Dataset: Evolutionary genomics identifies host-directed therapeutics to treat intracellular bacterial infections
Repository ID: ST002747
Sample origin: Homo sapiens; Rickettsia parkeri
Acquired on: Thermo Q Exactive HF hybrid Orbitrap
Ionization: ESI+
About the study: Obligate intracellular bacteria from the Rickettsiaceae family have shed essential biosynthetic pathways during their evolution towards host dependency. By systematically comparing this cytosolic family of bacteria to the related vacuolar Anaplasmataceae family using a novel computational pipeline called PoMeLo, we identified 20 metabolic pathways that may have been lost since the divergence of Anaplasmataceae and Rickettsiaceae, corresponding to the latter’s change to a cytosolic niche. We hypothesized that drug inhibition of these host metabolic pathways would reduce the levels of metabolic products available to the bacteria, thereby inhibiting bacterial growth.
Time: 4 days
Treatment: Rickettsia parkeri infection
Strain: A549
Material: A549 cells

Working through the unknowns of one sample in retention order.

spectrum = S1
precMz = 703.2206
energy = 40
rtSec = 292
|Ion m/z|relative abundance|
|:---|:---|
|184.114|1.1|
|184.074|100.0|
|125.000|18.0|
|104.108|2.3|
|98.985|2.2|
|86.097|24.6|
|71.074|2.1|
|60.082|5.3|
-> Fragments with one fitting formula: 86.097 C5H12N+, 60.082 C3H10N+. The spectrum may be mixed.

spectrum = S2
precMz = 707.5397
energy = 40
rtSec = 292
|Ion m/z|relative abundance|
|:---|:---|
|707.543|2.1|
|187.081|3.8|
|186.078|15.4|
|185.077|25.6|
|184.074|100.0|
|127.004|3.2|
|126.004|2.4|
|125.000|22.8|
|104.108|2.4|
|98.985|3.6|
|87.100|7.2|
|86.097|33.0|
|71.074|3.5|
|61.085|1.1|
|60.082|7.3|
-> Lipid PC 30:0 (C38H76NO8P, [M+H]+); chains and positions are not fixed. What was isolated is the M+1 isotope of that ion. (p = 0.91)

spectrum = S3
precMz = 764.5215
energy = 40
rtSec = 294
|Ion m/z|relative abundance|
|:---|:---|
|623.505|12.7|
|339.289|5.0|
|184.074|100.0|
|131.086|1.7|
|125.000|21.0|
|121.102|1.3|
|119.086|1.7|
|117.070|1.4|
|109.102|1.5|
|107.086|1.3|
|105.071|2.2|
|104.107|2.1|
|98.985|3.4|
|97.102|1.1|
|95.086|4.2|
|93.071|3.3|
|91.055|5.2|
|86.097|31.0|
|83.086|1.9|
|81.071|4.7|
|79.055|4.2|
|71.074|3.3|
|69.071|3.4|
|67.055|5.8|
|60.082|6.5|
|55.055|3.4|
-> Ion formula probably C43H75NO8P+. Class: Glycerophospholipids. (p = 0.76) The spectrum may be mixed.
Annotated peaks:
  60.082: C3H10N+
  67.055: C5H7+
  79.055: C6H7+
  81.071: C6H9+
  86.097: C5H12N+
  91.055: C7H7+
  95.086: C7H11+
  125.000: C2H6O4P+
  184.074: C5H15NO4P+

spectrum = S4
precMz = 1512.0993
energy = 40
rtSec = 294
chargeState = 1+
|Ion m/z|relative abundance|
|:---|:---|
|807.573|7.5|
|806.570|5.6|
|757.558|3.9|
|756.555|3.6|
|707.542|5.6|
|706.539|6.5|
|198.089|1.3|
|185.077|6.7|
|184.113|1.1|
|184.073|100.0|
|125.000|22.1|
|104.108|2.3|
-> Lipid PC 34:3 (C42H78NO8P, [2M+H]+); chains and positions are not fixed. This ion alone may not settle the call. (p = 0.92).
Annotated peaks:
  125.000: C2H6O4P+
  184.073: C9H12O4+•

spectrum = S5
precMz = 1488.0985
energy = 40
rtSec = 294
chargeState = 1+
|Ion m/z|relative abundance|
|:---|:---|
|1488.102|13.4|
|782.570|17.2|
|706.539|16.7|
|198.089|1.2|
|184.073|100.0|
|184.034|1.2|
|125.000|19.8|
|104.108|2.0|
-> Ion formula probably C82H157N2O16P2+.
Annotated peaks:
  125.000: C2H6O4P+
  184.073: C9H12O4+•
  1488.102: C82H157N2O16P2+ (precursor)

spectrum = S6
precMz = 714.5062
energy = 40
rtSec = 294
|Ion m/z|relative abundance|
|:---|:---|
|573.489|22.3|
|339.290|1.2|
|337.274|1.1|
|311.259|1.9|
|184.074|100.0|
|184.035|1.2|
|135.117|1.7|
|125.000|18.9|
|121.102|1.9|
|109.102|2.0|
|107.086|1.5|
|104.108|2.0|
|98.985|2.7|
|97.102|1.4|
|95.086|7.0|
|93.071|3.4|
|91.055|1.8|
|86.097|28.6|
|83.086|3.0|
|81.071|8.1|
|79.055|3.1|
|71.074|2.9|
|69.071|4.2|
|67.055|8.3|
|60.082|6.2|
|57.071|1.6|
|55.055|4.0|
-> Ion formula probably C39H73NO8P+. (p = 0.82).
Annotated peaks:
  55.055: C4H7+
  60.082: C3H10N+
  67.055: C5H7+
  69.071: C5H9+
  81.071: C6H9+
  86.097: C5H12N+
  95.086: C7H11+
  125.000: C2H6O4P+
  184.074: C5H15NO4P+

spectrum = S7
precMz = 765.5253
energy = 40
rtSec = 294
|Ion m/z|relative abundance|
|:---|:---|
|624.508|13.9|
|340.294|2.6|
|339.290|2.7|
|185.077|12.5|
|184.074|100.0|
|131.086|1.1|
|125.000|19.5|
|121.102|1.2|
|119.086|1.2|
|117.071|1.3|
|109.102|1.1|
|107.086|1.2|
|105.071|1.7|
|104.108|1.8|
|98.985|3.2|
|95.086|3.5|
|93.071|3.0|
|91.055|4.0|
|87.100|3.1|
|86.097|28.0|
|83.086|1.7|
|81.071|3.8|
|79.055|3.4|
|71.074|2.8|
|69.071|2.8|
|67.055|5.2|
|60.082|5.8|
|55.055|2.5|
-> Ion formula probably C43H75NO8P+. Class: Glycerophospholipids. What was isolated is the M+1 isotope of that ion. (p = 0.74) The spectrum may be mixed.

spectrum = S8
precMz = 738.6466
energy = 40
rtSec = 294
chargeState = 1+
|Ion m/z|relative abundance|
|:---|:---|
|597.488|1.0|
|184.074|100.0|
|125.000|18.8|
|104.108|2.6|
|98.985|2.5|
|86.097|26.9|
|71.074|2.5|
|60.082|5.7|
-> Fragments with one fitting formula: 86.097 C5H12N+, 60.082 C3H10N+.

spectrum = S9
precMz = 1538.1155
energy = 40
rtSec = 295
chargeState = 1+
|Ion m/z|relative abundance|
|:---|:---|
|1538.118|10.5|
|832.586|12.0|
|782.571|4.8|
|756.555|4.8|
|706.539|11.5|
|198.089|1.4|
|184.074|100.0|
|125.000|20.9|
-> Likely the lipid PC 34:2 (C42H80NO8P, [2M+Na]+). This ion alone may not settle the call. (p = 0.84)

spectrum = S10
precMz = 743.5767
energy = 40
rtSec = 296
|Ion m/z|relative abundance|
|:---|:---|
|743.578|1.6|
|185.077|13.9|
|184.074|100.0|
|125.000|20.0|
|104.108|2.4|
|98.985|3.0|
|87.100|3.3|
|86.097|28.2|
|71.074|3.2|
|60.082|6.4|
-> Likely the lipid PC O-34:3 (C42H80NO7P, [M+H]+). What was isolated is the M+1 isotope of that ion. (p = 0.82)

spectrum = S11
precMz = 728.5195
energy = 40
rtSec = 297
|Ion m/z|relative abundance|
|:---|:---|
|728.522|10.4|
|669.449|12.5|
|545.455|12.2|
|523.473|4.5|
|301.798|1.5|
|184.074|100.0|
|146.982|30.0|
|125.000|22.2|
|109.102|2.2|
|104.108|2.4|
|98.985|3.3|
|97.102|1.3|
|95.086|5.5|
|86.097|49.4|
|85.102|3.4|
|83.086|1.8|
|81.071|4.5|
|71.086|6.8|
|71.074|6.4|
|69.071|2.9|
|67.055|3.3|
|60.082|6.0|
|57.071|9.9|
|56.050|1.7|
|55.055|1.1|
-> Ion formula probably C38H76NNaO8P+. Class: Glycerophospholipids. (p = 0.87).
Annotated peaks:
  57.071: C4H9+
  60.082: C3H10N+
  71.086: C5H11+
  81.071: C6H9+
  86.097: C5H12N+
  95.086: C7H11+
  146.982: C2H5NaO4P+
  523.473: C31H64NaO4+
  728.522: C38H76NNaO8P+ (precursor)

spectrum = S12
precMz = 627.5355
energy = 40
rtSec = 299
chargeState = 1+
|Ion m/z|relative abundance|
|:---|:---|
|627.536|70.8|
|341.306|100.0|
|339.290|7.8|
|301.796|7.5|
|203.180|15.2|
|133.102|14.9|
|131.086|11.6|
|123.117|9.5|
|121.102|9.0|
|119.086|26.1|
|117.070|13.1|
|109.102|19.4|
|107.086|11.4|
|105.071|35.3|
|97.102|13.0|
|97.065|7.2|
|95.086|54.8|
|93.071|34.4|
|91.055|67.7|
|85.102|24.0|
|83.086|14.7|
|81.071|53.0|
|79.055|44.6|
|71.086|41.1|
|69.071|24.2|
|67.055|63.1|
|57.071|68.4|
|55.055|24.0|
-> Ion formula probably C41H71O4+. (p = 0.51).
Annotated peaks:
  55.055: C4H7+
  57.071: C4H9+
  67.055: C5H7+
  69.071: C5H9+
  71.086: C5H11+
  79.055: C6H7+
  81.071: C6H9+
  83.086: C6H11+
  85.102: C6H13+
  91.055: C7H7+
  93.071: C7H9+
  95.086: C7H11+
  97.065: C6H9O+
  97.102: C7H13+
  105.071: C8H9+
  107.086: C8H11+
  109.102: C8H13+
  117.070: C9H9+
  119.086: C9H11+
  121.102: C9H13+
  123.117: C9H15+
  131.086: C10H11+
  133.102: C10H13+
  203.180: C15H23+
  627.536: C41H71O4+ (precursor)

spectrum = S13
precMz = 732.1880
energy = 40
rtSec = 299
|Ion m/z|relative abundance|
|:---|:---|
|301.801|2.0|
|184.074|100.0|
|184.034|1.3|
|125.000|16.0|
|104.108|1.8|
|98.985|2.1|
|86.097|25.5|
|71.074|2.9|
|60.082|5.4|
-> Fragments with one fitting formula: 86.097 C5H12N+, 60.082 C3H10N+. The spectrum may be mixed.

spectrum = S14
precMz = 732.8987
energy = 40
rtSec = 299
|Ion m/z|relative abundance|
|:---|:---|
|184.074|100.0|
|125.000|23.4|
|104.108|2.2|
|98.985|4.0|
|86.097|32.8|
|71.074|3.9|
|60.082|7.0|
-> Fragments with one fitting formula: 86.097 C5H12N+, 60.082 C3H10N+.

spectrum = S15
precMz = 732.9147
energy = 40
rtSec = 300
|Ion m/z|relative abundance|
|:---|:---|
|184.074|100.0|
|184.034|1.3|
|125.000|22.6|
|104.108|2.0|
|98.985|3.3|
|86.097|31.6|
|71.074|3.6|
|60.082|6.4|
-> Fragments with one fitting formula: 86.097 C5H12N+, 60.082 C3H10N+. The spectrum may be mixed.

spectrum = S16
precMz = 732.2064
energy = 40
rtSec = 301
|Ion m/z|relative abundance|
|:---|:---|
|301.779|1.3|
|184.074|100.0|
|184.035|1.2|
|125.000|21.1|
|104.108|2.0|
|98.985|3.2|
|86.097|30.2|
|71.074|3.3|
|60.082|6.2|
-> Fragments with one fitting formula: 86.097 C5H12N+, 60.082 C3H10N+. The spectrum may be mixed.

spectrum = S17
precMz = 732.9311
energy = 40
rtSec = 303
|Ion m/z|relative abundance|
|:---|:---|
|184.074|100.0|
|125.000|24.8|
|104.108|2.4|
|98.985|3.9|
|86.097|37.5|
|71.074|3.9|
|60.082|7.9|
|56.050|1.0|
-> Fragments with one fitting formula: 86.097 C5H12N+, 60.082 C3H10N+. The spectrum may be mixed.

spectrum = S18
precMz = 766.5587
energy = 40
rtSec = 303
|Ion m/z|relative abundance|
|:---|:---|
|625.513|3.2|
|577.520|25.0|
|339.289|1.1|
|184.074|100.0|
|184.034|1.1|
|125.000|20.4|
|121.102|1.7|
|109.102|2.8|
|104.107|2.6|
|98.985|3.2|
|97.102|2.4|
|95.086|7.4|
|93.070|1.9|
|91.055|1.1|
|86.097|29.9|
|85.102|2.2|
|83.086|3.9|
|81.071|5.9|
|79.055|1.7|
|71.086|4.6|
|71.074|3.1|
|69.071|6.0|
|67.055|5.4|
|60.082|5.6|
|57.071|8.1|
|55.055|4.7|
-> Fragments with one fitting formula: 95.086 C7H11+, 86.097 C5H12N+, 81.071 C6H9+, 69.071 C5H9+, 67.055 C5H7+, 60.082 C3H10N+.

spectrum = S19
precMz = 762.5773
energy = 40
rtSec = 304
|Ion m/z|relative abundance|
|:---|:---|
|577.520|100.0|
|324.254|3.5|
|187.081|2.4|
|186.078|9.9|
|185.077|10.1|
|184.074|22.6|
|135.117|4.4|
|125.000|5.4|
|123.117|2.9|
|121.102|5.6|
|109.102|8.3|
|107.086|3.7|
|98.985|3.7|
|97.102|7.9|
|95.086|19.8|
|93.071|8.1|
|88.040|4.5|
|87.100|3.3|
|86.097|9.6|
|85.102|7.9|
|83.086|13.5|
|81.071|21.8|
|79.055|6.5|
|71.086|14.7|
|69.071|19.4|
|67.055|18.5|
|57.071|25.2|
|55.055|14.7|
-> Fragments with one fitting formula: 121.102 C9H13+, 109.102 C8H13+, 97.102 C7H13+, 95.086 C7H11+, 93.071 C7H9+, 86.097 C5H12N+, 85.102 C6H13+, 83.086 C6H11+, 81.071 C6H9+, 79.055 C6H7+, 71.086 C5H11+, 69.071 C5H9+, 67.055 C5H7+. The spectrum may be mixed.
